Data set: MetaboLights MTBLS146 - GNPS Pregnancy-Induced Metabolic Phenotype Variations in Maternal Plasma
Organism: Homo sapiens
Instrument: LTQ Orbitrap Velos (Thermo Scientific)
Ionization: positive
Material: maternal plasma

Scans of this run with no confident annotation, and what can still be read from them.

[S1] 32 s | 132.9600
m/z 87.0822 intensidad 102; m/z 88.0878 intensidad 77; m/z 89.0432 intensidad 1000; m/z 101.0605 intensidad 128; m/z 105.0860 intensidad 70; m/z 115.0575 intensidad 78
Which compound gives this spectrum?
Likely inorganic or metal-containing ion. This scan alone may not settle the call. Estimated probability 0.78.

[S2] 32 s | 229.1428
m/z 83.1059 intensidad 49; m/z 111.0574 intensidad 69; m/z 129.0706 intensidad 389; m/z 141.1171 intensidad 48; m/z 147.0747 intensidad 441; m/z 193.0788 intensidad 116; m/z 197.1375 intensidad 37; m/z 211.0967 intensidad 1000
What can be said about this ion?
Tentative composition C12H21O4+. This scan alone may not settle the call. Much of the strong signal is not assigned to this ion.

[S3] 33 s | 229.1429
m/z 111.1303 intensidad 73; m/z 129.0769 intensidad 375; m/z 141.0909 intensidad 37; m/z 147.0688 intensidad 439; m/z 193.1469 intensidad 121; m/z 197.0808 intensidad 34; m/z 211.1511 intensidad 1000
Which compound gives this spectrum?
Tentative composition C12H21O4+. This scan alone may not settle the call. Much of the strong signal is not assigned to this ion.

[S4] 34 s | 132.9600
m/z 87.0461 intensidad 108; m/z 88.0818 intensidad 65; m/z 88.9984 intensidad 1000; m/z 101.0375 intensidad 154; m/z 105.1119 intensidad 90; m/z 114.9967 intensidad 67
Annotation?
Likely inorganic or metal-containing ion. This scan alone may not settle the call. Estimated probability 0.78.

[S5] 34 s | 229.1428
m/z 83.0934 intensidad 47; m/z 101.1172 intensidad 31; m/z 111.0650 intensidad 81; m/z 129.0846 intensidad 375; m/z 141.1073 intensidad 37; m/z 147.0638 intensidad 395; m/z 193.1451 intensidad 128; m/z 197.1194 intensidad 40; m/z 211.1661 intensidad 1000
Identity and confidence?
Tentative composition C12H21O4+. This scan alone may not settle the call. Much of the strong signal is not assigned to this ion.

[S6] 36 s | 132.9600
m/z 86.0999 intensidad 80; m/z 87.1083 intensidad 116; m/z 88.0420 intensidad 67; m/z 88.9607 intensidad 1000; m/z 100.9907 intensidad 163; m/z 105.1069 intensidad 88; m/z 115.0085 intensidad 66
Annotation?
Likely inorganic or metal-containing ion. This scan alone may not settle the call. Estimated probability 0.78.

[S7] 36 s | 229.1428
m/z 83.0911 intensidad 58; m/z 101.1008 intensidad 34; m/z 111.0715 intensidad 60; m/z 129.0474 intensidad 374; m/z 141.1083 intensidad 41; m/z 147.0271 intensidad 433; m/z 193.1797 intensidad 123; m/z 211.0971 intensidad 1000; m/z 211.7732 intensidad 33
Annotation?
Tentative composition C12H21O4+. This scan alone may not settle the call. Much of the strong signal is not assigned to this ion.

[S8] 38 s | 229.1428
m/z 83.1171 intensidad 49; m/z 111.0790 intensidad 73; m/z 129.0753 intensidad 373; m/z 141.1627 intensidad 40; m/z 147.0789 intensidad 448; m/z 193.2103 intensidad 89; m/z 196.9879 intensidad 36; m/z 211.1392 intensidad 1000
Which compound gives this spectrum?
Tentative composition C12H21O4+. This scan alone may not settle the call. Much of the strong signal is not assigned to this ion.

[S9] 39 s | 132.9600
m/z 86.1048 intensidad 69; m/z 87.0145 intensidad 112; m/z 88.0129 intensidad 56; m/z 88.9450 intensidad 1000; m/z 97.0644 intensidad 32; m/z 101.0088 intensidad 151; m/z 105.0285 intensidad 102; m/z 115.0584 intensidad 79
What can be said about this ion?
Likely inorganic or metal-containing ion. This scan alone may not settle the call. Estimated probability 0.78.

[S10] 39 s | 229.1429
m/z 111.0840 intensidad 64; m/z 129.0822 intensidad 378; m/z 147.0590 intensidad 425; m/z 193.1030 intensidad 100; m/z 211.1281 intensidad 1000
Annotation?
Tentative composition C12H21O4+. This scan alone may not settle the call. Much of the strong signal is not assigned to this ion.

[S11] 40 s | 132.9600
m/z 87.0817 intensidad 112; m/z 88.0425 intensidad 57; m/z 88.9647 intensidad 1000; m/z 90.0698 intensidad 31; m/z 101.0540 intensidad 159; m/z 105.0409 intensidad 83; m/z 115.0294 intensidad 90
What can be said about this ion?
Likely inorganic or metal-containing ion. This scan alone may not settle the call. Estimated probability 0.78.

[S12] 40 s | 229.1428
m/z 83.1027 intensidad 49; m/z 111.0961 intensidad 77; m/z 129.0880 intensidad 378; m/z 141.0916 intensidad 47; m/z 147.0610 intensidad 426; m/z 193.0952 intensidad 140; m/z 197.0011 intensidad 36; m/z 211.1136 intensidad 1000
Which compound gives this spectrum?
The ion is C12H21O4+. This scan alone may not settle the call. Much of the strong signal is not assigned to this ion.

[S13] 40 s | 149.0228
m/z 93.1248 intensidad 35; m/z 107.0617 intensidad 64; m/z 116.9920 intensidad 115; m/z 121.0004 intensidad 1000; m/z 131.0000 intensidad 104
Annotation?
Tentative composition C8H5O3+. This scan alone may not settle the call. Much of the strong signal is not assigned to this ion.

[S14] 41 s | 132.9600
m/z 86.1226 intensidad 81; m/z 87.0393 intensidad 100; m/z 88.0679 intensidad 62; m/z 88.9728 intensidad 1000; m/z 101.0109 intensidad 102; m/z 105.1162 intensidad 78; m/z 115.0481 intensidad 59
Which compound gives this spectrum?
Likely inorganic or metal-containing ion. This scan alone may not settle the call. Estimated probability 0.78.

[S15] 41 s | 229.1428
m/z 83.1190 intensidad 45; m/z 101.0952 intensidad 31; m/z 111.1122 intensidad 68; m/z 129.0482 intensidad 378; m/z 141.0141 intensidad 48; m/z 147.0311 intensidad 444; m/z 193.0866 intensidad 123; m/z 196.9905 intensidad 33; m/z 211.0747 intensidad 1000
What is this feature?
Tentative composition C12H21O4+. This scan alone may not settle the call. Much of the strong signal is not assigned to this ion.

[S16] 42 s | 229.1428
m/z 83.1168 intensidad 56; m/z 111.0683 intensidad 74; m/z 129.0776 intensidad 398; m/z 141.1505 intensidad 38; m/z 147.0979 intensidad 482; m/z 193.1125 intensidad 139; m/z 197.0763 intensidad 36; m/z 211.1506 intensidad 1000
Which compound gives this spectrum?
The ion is C12H21O4+. This scan alone may not settle the call. Much of the strong signal is not assigned to this ion.

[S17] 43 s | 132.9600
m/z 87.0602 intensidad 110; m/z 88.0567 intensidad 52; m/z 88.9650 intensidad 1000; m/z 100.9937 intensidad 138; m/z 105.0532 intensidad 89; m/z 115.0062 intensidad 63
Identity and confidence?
Likely inorganic or metal-containing ion. This scan alone may not settle the call. Estimated probability 0.78.

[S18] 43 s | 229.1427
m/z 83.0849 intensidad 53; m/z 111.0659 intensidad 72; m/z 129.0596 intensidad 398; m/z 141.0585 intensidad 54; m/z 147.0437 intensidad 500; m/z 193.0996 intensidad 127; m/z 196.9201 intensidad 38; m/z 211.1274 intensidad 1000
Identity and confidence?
Tentative composition C12H21O4+. This scan alone may not settle the call. Much of the strong signal is not assigned to this ion.

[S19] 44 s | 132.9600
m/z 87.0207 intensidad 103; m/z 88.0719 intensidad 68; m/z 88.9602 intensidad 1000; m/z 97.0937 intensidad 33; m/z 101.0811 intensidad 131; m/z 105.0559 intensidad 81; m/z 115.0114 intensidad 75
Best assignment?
Likely inorganic or metal-containing ion. This scan alone may not settle the call. Estimated probability 0.78.

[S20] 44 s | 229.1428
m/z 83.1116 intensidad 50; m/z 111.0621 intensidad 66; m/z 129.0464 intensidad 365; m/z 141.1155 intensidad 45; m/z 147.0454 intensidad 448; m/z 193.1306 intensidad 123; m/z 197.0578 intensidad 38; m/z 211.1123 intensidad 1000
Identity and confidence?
Tentative composition C12H21O4+. This scan alone may not settle the call. Much of the strong signal is not assigned to this ion.

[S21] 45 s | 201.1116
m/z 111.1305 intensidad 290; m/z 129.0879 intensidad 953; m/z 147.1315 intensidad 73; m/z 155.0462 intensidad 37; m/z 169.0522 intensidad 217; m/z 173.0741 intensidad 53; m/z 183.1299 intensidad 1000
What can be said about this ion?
Tentative composition C10H17O4+. This scan alone may not settle the call. Much of the strong signal is not assigned to this ion.

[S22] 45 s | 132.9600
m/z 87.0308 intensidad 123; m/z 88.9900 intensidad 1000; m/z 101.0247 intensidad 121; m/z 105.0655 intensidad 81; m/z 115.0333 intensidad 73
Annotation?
Likely inorganic or metal-containing ion. This scan alone may not settle the call. Estimated probability 0.78.

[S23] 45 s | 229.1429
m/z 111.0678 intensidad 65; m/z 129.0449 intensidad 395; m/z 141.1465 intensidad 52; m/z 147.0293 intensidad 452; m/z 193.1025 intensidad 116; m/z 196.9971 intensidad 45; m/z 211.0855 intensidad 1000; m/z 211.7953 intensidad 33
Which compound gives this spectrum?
Tentative composition C12H21O4+. This scan alone may not settle the call. Much of the strong signal is not assigned to this ion.

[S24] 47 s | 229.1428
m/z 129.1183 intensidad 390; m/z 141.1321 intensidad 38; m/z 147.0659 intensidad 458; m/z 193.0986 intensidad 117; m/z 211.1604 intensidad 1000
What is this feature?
Tentative composition C12H21O4+. This scan alone may not settle the call. Much of the strong signal is not assigned to this ion.

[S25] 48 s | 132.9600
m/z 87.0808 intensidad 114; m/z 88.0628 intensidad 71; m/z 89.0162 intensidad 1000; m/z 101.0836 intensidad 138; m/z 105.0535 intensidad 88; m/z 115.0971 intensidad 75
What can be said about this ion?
Likely inorganic or metal-containing ion. This scan alone may not settle the call. Estimated probability 0.78.
